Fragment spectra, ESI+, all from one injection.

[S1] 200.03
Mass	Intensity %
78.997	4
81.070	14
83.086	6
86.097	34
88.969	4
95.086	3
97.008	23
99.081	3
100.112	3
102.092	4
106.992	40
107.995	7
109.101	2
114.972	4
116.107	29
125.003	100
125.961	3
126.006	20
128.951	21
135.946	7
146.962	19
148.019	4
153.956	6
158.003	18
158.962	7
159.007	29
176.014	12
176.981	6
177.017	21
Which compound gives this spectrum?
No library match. No confident formula. RT = 438 s

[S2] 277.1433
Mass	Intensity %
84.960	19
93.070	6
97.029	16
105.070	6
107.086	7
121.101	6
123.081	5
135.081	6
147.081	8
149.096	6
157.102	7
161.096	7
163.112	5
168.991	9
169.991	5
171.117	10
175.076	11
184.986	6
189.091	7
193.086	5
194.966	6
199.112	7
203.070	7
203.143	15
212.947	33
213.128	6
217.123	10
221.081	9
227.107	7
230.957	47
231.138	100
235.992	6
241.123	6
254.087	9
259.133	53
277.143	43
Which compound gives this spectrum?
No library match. No confident formula. Low-mass fragments fit 171.117 C13H15+, 163.112 C11H15O+, 157.102 C12H13+, 149.096 C10H13O+, 135.081 C9H11O+, 123.081 C8H11O+, 121.101 C9H13+, 107.086 C8H11+, 105.070 C8H9+, 97.029 C5H5O2+, 93.070 C7H9+. RT = 428 s

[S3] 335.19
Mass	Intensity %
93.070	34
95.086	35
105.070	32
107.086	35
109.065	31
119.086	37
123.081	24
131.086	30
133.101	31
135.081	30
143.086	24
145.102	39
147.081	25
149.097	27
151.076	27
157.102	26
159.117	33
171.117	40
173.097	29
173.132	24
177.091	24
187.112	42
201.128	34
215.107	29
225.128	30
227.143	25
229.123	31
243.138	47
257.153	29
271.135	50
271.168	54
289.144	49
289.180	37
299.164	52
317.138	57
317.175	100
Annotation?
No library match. No confident formula. Low-mass fragments fit 173.132 C13H17+, 171.117 C13H15+, 159.117 C12H15+, 157.102 C12H13+, 149.097 C10H13O+, 145.102 C11H13+, 143.086 C11H11+, 135.081 C9H11O+, 133.101 C10H13+, 131.086 C10H11+, 123.081 C8H11O+, 119.086 C9H11+, 109.065 C7H9O+, 107.086 C8H11+, 105.070 C8H9+, 95.086 C7H11+, 93.070 C7H9+. RT = 391 s

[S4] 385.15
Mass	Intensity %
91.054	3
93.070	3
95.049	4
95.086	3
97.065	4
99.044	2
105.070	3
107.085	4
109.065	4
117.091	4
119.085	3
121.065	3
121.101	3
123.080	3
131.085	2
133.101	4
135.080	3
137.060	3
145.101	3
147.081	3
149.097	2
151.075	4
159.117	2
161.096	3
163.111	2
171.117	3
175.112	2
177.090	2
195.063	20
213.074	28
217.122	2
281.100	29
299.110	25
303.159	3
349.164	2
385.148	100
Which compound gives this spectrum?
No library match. No confident formula. Low-mass fragments fit 171.117 C13H15+, 159.117 C12H15+, 149.097 C10H13O+, 145.101 C11H13+, 133.101 C10H13+, 131.085 C10H11+, 121.101 C9H13+, 119.085 C9H11+, 107.085 C8H11+, 105.070 C8H9+, 95.086 C7H11+, 93.070 C7H9+, 91.054 C7H7+. RT = 372 s

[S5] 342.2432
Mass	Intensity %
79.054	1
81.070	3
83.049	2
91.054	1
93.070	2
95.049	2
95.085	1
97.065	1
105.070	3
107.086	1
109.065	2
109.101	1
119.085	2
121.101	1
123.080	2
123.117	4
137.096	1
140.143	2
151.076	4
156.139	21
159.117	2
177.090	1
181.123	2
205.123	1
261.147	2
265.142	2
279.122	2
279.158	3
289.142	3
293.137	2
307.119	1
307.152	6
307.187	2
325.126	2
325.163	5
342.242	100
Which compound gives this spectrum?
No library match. No confident formula. Low-mass fragments fit 159.117 C12H15+, 156.139 C9H18NO+, 140.143 C9H18N+, 123.117 C9H15+, 121.101 C9H13+, 119.085 C9H11+, 109.065 C7H9O+, 107.086 C8H11+, 105.070 C8H9+, 95.049 C6H7O+, 93.070 C7H9+, 83.049 C5H7O+, 81.070 C6H9+, 79.054 C6H7+. RT = 360 s

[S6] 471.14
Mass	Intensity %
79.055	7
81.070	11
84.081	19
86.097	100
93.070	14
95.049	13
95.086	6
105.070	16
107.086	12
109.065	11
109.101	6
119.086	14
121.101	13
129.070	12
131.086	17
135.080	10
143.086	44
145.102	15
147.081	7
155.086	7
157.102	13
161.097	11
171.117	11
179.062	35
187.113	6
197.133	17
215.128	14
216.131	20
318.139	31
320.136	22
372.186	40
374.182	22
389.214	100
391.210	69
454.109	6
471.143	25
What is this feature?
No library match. No confident formula. Low-mass fragments fit 171.117 C13H15+, 157.102 C12H13+, 155.086 C12H11+, 145.102 C11H13+, 143.086 C11H11+, 131.086 C10H11+, 129.070 C10H9+, 121.101 C9H13+, 119.086 C9H11+, 109.101 C8H13+, 109.065 C7H9O+, 107.086 C8H11+, 105.070 C8H9+, 95.086 C7H11+, 95.049 C6H7O+, 93.070 C7H9+, 86.097 C5H12N+, 84.081 C5H10N+, 81.070 C6H9+, 79.055 C6H7+. RT = 386 s

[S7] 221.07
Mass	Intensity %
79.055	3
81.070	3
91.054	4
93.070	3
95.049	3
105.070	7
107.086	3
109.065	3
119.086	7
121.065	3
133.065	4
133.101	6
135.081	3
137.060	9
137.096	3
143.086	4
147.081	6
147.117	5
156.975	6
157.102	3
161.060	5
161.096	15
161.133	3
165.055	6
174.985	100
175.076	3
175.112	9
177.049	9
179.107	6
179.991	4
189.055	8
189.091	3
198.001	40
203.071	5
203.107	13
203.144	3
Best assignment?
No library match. No confident formula. Low-mass fragments fit 105.070 C8H9+. RT = 408 s

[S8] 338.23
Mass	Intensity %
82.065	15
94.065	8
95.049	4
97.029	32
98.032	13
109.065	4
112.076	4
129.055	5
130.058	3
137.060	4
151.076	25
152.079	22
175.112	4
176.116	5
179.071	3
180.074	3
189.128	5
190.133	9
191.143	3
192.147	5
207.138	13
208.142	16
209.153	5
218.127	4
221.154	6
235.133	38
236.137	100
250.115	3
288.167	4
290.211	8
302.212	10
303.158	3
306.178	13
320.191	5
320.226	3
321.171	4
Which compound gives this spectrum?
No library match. No confident formula. Low-mass fragments fit 97.029 C5H5O2+, 94.065 C6H8N+, 82.065 C5H8N+. RT = 445 s

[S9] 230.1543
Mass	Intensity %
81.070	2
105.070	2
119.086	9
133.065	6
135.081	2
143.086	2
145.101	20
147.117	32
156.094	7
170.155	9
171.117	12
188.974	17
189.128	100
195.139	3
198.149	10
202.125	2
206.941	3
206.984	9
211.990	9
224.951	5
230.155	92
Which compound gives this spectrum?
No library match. No confident formula. Low-mass fragments fit 171.117 C13H15+, 147.117 C11H15+, 145.101 C11H13+, 119.086 C9H11+. RT = 433 s

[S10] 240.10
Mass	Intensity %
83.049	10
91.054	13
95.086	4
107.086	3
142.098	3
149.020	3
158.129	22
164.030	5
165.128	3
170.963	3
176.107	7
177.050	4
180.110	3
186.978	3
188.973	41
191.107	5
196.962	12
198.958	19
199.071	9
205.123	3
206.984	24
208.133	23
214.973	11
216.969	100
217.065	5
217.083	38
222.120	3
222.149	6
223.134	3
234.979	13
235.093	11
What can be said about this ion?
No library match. No confident formula. Low-mass fragments fit 158.129 C7H16N3O+, 91.054 C7H7+, 83.049 C5H7O+. RT = 364 s

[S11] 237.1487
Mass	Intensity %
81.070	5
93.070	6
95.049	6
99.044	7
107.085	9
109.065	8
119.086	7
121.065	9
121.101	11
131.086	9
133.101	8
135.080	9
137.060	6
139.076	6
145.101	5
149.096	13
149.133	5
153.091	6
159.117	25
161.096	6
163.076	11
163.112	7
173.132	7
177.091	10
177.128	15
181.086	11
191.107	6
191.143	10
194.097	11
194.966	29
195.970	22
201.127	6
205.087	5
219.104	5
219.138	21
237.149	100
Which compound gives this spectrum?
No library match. No confident formula. Low-mass fragments fit 173.132 C13H17+, 163.112 C11H15O+, 159.117 C12H15+, 149.133 C11H17+, 149.096 C10H13O+, 145.101 C11H13+, 133.101 C10H13+, 131.086 C10H11+, 121.101 C9H13+, 119.086 C9H11+, 109.065 C7H9O+, 107.085 C8H11+, 99.044 C5H7O2+, 95.049 C6H7O+, 93.070 C7H9+, 81.070 C6H9+. RT = 416 s

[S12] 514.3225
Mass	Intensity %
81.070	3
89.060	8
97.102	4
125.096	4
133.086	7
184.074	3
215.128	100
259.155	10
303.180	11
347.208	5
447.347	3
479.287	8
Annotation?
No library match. No confident formula. Low-mass fragments fit 133.086 C6H13O3+, 89.060 C4H9O2+. RT = 395 s

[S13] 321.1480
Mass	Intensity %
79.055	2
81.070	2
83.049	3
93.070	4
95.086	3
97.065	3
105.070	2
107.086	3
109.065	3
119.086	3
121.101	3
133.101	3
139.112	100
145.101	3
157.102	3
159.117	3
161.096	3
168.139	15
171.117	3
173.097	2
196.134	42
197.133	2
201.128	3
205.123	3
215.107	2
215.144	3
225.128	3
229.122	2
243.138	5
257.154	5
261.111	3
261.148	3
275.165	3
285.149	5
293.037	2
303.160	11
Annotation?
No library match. No confident formula. Low-mass fragments fit 168.139 C10H18NO+, 139.112 C9H15O+. RT = 370 s

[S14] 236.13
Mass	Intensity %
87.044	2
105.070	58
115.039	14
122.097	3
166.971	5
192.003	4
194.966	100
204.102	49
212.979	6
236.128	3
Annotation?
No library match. No confident formula. Low-mass fragments fit 115.039 C5H7O3+, 105.070 C8H9+. RT = 373 s

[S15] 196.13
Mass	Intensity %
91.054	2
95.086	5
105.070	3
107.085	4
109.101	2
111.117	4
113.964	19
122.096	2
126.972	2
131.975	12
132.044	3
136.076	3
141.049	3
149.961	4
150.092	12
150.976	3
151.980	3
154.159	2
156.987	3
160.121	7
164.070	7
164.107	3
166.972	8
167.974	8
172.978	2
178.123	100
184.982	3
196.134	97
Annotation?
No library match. No confident formula. RT = 361 s

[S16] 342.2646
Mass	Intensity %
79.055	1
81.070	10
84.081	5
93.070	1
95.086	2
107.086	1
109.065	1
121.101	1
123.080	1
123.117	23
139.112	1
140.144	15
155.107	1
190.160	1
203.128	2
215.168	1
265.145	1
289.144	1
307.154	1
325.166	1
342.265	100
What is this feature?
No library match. No confident formula. Low-mass fragments fit 140.144 C9H18N+, 123.117 C9H15+, 95.086 C7H11+, 84.081 C5H10N+, 81.070 C6H9+. RT = 377 s

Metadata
Organism listed for the study: Pseudonitzschia
Acquired on: Q-Exactive
Preparation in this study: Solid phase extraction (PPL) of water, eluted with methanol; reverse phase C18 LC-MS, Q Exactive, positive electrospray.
Setting: coastal seawater site
Extract: unfiltered
Material: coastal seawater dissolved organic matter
Dataset: Pseudonitzschia Metabolomes
